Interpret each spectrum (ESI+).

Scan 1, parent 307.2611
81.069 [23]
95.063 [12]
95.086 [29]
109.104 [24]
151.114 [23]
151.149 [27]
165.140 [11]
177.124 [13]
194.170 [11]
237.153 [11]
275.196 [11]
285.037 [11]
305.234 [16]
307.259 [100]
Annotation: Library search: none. No formula scored well. Low-mass fragments fit 151.149 C11H19+. RT = 6.5 min

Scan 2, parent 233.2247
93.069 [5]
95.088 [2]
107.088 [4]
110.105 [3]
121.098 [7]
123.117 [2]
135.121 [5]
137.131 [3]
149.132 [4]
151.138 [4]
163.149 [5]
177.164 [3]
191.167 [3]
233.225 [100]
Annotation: Composition C17H29+; not identified further. A better scan would help confirm this. RT = 6.5 min

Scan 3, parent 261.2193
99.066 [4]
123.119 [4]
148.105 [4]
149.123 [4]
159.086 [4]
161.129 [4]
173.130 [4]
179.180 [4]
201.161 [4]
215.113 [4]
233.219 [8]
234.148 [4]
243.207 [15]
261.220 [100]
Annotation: Ion formula probably C18H29O+. A better scan would help confirm this. RT = 6.5 min

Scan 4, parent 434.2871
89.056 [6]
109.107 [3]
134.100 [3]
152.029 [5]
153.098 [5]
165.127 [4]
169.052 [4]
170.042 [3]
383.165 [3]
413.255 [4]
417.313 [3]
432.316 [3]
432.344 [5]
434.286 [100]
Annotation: Composition C23H41NNaO5+; not identified further. Another ion of the same compound would help confirm this. RT = 6.6 min

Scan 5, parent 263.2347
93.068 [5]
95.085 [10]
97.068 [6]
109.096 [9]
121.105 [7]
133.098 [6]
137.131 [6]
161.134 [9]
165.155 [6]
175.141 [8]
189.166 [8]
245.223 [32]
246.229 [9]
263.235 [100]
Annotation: Ion formula probably C18H31O+. RT = 6.7 min

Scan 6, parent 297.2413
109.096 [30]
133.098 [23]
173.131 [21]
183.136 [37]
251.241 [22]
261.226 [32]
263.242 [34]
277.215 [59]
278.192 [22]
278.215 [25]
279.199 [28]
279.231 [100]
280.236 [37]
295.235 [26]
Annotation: Ion formula probably C18H33O3+. Some main peaks are unassigned, so the spectrum may be mixed. RT = 6.9 min

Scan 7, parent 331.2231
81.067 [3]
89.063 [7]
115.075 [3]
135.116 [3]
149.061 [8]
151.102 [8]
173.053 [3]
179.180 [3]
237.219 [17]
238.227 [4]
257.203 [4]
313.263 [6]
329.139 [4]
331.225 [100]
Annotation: Ion formula probably C19H32NaO3+. Another ion of the same compound would help confirm this. RT = 7.0 min

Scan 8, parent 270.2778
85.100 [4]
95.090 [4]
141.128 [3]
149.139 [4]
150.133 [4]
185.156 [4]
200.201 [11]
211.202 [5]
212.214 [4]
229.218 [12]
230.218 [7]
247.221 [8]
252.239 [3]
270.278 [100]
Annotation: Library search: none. No formula scored well. Low-mass fragments fit 85.100 C6H13+. RT = 7.0 min

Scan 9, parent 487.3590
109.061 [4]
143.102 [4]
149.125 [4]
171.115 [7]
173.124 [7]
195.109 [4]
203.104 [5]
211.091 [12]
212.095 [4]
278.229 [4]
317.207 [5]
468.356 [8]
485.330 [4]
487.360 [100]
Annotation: Ion formula probably C25H52NaO7+. Another ion of the same compound would help confirm this. RT = 7.0 min

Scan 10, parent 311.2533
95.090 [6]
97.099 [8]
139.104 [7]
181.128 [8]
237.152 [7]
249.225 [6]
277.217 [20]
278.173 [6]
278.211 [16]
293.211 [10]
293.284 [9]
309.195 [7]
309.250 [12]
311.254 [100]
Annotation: Composition C17H36NaO3+; not identified further. Another ion of the same compound would help confirm this. RT = 7.1 min

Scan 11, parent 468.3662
277.213 [6]
279.228 [6]
293.202 [6]
295.227 [11] [C18H31O3+]
298.273 [79] [C18H36NO2+]
299.277 [10]
308.282 [7]
334.276 [6] [C21H36NO2+]
352.284 [100] [C21H38NO3+]
353.288 [21]
354.293 [6]
370.300 [7]
450.360 [6] [C27H48NO4+ loss of H2O]
453.334 [4]
Annotation: Ion formula probably C27H50NO5+. (p = 0.57). RT = 7.1 min

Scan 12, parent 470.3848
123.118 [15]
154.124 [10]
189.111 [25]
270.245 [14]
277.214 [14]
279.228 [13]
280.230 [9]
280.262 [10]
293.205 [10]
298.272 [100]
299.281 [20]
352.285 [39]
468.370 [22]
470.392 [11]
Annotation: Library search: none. Ranked ion formulas (unconfirmed): C27H52NO5+ (72% of fragment height). If C27H52NO5+: peaks explained: 352.285 C21H38NO3+, 298.272 C18H36NO2+, 280.262 C18H34NO+, 280.230 C17H30NO2+, 270.245 C16H32NO2+, 189.111 C9H17O4+, 154.124 C9H16NO+, 123.118 C9H15+. RT = 7.1 min

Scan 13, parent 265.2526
85.105 [3]
95.085 [5] [C7H11+]
97.066 [4] [C6H9O+]
121.102 [4] [C9H13+]
125.134 [7] [C9H17+]
127.105 [4]
135.111 [5]
151.150 [7] [C11H19+]
165.163 [7] [C12H21+]
246.234 [5]
247.187 [4]
247.241 [20] [C18H31+ loss of H2O]
248.252 [4]
265.253 [100] [C18H33O+ (precursor)]
Annotation: Ion formula probably C18H33O+. (p = 0.81). RT = 7.3 min

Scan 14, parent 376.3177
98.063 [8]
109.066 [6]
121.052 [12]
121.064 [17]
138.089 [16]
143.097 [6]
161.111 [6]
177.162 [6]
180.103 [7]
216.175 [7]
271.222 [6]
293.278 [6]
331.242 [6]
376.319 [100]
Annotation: Composition C24H42NO2+; not identified further. A better scan would help confirm this. RT = 7.4 min

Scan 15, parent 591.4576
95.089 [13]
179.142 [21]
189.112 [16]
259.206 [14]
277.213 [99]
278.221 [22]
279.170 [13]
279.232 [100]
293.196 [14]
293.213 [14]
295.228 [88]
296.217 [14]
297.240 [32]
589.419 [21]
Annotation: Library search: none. No formula scored well. RT = 7.4 min

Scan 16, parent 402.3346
121.065 [36] [C8H9O+]
121.087 [3]
138.093 [21] [C8H12NO+]
147.111 [4]
189.130 [3]
197.077 [3]
202.147 [3]
227.184 [3]
246.185 [4] [C16H24NO+]
293.277 [3]
371.337 [3]
375.307 [3]
400.298 [10]
402.334 [100] [C26H44NO2+ (precursor)]
Annotation: C26H44NO2+; most likely C26H43NO2 as [M+H]+. No structure assigned. Class: Phenols. (p = 0.80). RT = 7.5 min

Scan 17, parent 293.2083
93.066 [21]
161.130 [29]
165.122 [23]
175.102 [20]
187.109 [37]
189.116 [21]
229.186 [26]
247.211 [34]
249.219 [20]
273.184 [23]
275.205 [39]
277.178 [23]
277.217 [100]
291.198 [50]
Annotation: Ion formula probably C18H29O3+. A better scan would help confirm this. RT = 7.5 min

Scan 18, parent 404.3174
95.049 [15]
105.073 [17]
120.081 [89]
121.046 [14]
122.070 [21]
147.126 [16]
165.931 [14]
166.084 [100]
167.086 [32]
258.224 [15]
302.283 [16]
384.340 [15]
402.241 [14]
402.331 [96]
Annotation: Composition C25H42NO3+; not identified further. A better scan would help confirm this. Some main peaks are unassigned, so the spectrum may be mixed. RT = 7.5 min

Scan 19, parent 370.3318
86.075 [4]
86.095 [16] [C5H12N+]
87.101 [5]
95.088 [3]
132.103 [100] [C6H14NO2+]
133.101 [4]
309.274 [3]
324.322 [11]
325.335 [5]
351.287 [3]
352.323 [7] [C22H42NO2+ loss of H2O]
353.314 [3]
368.348 [3]
370.330 [31] [C22H44NO3+ (precursor)]
Annotation: Composition C22H44NO3+; not identified further. A better scan would help confirm this. (p = 0.96). RT = 7.6 min

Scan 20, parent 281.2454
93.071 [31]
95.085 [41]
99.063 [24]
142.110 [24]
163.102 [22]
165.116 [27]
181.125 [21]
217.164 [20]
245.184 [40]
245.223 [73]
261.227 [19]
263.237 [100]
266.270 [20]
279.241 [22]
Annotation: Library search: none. No formula scored well. Precursor loses H2O to 263.237, 2 H2O to 245.223. Low-mass fragments fit 93.071 C7H9+. RT = 7.6 min

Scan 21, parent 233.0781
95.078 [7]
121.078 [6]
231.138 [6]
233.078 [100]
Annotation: Ion formula probably C11H14NaO4+. Another ion of the same compound would help confirm this. RT = 7.6 min

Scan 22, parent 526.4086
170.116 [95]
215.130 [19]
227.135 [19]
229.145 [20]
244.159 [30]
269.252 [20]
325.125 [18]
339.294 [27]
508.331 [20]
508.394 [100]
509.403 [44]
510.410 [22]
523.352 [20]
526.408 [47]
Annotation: Composition C30H56NO6+; not identified further. A better scan would help confirm this. RT = 7.6 min

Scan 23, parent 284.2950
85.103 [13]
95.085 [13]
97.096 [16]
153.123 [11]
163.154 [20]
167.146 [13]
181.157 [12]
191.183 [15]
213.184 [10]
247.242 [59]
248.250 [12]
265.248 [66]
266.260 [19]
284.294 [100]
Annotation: Ion formula probably C18H38NO+. A better scan would help confirm this. Some main peaks are unassigned, so the spectrum may be mixed. RT = 7.7 min

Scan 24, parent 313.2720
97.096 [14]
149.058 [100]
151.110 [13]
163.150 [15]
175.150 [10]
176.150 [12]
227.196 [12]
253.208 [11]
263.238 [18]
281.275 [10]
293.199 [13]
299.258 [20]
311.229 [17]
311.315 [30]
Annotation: Ion formula probably C19H37O3+. Some main peaks are unassigned, so the spectrum may be mixed. RT = 7.7 min

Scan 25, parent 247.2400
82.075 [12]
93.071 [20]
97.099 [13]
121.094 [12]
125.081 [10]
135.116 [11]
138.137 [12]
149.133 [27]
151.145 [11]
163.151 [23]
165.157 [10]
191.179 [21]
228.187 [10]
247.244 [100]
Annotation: Ion formula probably C18H31+. RT = 7.7 min

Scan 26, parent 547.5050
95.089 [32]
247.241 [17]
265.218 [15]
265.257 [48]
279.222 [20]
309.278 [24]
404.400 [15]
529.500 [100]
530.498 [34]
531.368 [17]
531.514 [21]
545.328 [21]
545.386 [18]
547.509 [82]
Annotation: Ion formula probably C36H67O3+. Another ion of the same compound would help confirm this. RT = 7.7 min

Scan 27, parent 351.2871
107.089 [13]
109.105 [9]
151.113 [10] [C10H15O+]
161.132 [9] [C12H17+]
163.153 [7]
179.142 [55] [C12H19O+]
180.150 [11]
241.195 [13]
259.211 [6]
277.117 [10]
277.218 [100] [C18H29O2+ loss of C4H10O]
278.220 [11]
279.226 [13]
349.282 [8]
Annotation: Ion formula probably C22H39O3+. (p = 0.81). RT = 7.8 min

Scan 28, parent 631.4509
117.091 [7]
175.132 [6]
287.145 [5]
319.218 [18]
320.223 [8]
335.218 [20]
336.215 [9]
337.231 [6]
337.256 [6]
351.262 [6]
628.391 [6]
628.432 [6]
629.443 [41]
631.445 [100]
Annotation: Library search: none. Ranked ion formulas (unconfirmed): C33H63N2O9+ (88% of fragment height). RT = 7.8 min

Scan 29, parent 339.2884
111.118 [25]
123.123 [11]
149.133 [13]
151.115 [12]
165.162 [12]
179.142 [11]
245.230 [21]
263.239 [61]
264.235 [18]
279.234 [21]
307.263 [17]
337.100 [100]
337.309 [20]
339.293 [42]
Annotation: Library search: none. No formula scored well. Precursor loses CH4O to 307.263. Low-mass fragments fit 111.118 C8H15+. RT = 7.8 min

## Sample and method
Source: Homo sapiens
Instrument: maXis
Preparation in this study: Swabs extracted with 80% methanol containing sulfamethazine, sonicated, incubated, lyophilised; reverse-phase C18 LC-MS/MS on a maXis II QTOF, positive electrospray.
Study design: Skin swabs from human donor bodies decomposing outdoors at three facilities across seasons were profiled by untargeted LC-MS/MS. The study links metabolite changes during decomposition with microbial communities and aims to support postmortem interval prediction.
Treatment: decomposition of donor body outdoors
Extract: 80% methanol
Method: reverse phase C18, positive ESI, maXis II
Material: skin swab
Clinical group: deceased
Study: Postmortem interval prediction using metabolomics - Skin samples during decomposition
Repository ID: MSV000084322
